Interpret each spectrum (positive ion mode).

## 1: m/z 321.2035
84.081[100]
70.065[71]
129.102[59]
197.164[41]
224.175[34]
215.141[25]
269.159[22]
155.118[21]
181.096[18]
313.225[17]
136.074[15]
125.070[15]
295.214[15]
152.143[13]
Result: By mass alone: 155.118 C8H15N2O+, 152.143 C10H18N+, 129.102 C6H13N2O+, 84.081 C5H10N+, 70.065 C4H8N+. Commonly read as 84.081 (lysine or pipecolate immonium), 70.065 (proline immonium), though other structures fit. Eluted at 148 s.

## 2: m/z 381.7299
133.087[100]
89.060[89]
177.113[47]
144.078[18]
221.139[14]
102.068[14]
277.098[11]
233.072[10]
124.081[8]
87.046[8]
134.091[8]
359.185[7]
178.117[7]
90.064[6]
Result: By mass alone: 89.060 C4H9O2+. Commonly read as 89.060 (polyethylene glycol unit), though other structures fit. Eluted at 216 s.

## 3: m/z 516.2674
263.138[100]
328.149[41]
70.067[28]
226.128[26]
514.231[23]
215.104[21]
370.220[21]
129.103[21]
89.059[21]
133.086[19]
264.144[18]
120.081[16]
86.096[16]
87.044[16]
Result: By mass alone: 120.081 C8H10N+, 89.059 C4H9O2+, 87.044 C4H7O2+, 86.096 C5H12N+. Commonly read as 120.081 (phenylalanine immonium), 89.059 (polyethylene glycol unit), 86.096 (leucine or isoleucine immonium), though other structures fit. Eluted at 183 s.

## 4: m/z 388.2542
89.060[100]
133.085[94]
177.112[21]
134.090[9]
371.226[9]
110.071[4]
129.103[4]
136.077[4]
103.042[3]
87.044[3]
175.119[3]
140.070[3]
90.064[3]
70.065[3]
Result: [M+NH4]+ of C16H34O9, probably Octaethylene glycol, OCCOCCOCCOCCOCCOCCOCCOCCO. Likely class: Organooxygen compounds. Eluted at 170 s.
Structure candidates for C16H34O9 [M+NH4]+, most likely first: Octaethylene glycol, OCCOCCOCCOCCOCCOCCOCCOCCO 89%; other 11%
Peak assignments: m/z 371.226 C16H35O9+ loss of NH3; m/z 177.112 C8H17O4+ (piece *CCOCCOCCOCCO); m/z 89.060 C4H9O2+ (piece *CCOCCO)

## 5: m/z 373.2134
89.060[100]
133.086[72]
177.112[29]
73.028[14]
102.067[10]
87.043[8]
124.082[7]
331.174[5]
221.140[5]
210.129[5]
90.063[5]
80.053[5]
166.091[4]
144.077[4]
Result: Probably not a sample metabolite as such: magnesium adduct ion, MgC17H35NO4S+. Eluted at 217 s.

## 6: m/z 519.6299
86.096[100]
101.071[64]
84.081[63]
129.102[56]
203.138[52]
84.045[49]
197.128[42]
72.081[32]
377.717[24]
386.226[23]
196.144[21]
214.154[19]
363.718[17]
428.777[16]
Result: By mass alone: 101.071 C4H9N2O+, 86.096 C5H12N+, 84.081 C5H10N+, 84.045 C4H6NO+, 72.081 C4H10N+. Commonly read as 86.096 (leucine or isoleucine immonium), 84.081 (lysine or pipecolate immonium), 84.045 (glutamate or glutamine fragment), though other structures fit. Eluted at 189 s.

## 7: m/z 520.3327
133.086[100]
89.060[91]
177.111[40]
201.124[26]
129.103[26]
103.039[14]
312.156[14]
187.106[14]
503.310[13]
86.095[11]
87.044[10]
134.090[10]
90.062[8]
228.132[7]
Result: [M+NH4]+ of C22H46O12, probably undecaethylene glycol, OCCOCCOCCOCCOCCOCCOCCOCCOCCOCCOCCO. This scan alone may not settle the call. Eluted at 194 s.
Structure candidates for C22H46O12 [M+NH4]+, most likely first: undecaethylene glycol, OCCOCCOCCOCCOCCOCCOCCOCCOCCOCCOCCO 79%; CCOC(O)COCCOCCOCCOCCOCCOCCOCCOCCOCCO 5%; other 16%
Peak assignments: m/z 177.111 C8H17O4+ (piece *CCOCCOCCOCCO); m/z 103.039 C4H7O3+; m/z 89.060 C4H9O2+ (piece *CCOCCO); m/z 87.044 C4H7O2+

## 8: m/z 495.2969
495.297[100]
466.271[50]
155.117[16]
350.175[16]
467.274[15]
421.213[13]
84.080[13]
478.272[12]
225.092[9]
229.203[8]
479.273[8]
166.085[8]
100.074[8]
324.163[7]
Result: C28H39N4O4+; most likely C28H38N4O4 as [M+H]+. No structure assigned. This scan alone may not settle the call. Eluted at 169 s.
Peak assignments: m/z 495.297 precursor; m/z 466.271 C27H36N3O4+ loss of CH3N; m/z 421.213 C25H29N2O4+ loss of C3H10N2; m/z 350.175 C22H24NO3+ loss of C6H15N3O; m/z 225.092 C15H13O2+; m/z 166.085 C9H12NO2+; m/z 155.117 C8H15N2O+; m/z 84.080 C5H10N+

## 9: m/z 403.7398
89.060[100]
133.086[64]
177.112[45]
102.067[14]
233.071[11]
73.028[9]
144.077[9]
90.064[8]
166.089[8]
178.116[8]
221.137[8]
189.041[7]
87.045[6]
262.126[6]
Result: By mass alone: 89.060 C4H9O2+, 87.045 C4H7O2+, 73.028 C3H5O2+. Commonly read as 89.060 (polyethylene glycol unit), though other structures fit. Eluted at 222 s.

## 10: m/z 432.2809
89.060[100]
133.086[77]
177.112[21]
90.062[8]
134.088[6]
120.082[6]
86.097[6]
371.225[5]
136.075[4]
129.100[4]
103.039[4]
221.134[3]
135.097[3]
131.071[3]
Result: [M+NH4]+ of C18H38O10, probably Nonaethylene glycol, OCCOCCOCCOCCOCCOCCOCCOCCOCCO. Likely class: Organooxygen compounds. Eluted at 179 s.
Structure candidates for C18H38O10 [M+NH4]+, most likely first: Nonaethylene glycol, OCCOCCOCCOCCOCCOCCOCCOCCOCCO 86%; other 14%
Peak assignments: m/z 177.112 C8H17O4+ (piece *CCOCCOCCOCCO); m/z 89.060 C4H9O2+ (piece *CCOCCO)

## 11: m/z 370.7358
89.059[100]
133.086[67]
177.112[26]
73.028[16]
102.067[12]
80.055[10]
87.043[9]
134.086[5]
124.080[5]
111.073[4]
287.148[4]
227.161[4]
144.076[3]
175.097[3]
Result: By mass alone: 89.059 C4H9O2+, 87.043 C4H7O2+, 73.028 C3H5O2+. Commonly read as 89.059 (polyethylene glycol unit), though other structures fit. Eluted at 217 s.

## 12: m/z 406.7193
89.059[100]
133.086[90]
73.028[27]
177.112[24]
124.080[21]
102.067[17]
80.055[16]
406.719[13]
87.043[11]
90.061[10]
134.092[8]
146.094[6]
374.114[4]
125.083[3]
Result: By mass alone: 89.059 C4H9O2+, 87.043 C4H7O2+, 73.028 C3H5O2+. Commonly read as 89.059 (polyethylene glycol unit), though other structures fit. Eluted at 223 s.

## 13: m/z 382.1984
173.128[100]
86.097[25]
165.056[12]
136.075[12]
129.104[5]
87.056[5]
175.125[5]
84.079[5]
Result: C18H28N3O6+; most likely C18H27N3O6 as [M+H]+. No structure assigned. Eluted at 148 s.
Structure candidates for C18H27N3O6 [M+H]+, most likely first: Ser-Leu-Tyr, CC(C)CC(NC(=O)C(N)CO)C(=O)NC(Cc1ccc(O)cc1)C(=O)O 6%; Ser-Ile-Tyr, CCC(C)C(NC(=O)C(N)CO)C(=O)NC(Cc1ccc(O)cc1)C(=O)O 4%; other 90%
Peak assignments: m/z 173.128 C8H17N2O2+; m/z 136.075 C8H10NO+; m/z 86.097 C5H12N+

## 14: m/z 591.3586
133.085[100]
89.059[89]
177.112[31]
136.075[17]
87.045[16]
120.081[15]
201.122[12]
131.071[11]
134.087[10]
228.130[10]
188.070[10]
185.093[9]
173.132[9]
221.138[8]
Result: By mass alone: 173.132 C13H17+, 120.081 C8H10N+, 89.059 C4H9O2+, 87.045 C4H7O2+. Commonly read as 89.059 (polyethylene glycol unit), though other structures fit. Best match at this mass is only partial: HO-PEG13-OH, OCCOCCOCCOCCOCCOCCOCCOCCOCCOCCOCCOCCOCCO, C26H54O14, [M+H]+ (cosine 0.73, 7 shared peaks). Eluted at 204 s.

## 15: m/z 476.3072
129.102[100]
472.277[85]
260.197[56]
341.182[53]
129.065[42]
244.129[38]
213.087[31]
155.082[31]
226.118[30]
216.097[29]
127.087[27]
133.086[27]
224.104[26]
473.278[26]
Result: Ion formula probably C20H46NO11+. This scan alone may not settle the call. Some main peaks are unassigned, so the spectrum may be mixed. Eluted at 188 s.

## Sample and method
Species: Homo sapiens
Mass spectrometer: maXis
Preparation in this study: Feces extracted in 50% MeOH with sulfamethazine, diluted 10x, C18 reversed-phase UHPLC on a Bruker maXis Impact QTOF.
Method: C18 RP-UHPLC, Bruker maXis Impact
Clinical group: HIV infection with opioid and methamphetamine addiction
Extract: 50% methanol
Treatment: with buffer
Material: feces
Title: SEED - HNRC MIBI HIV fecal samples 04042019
Tags: CMI, SEED, HIV, fecal, Human
MassIVE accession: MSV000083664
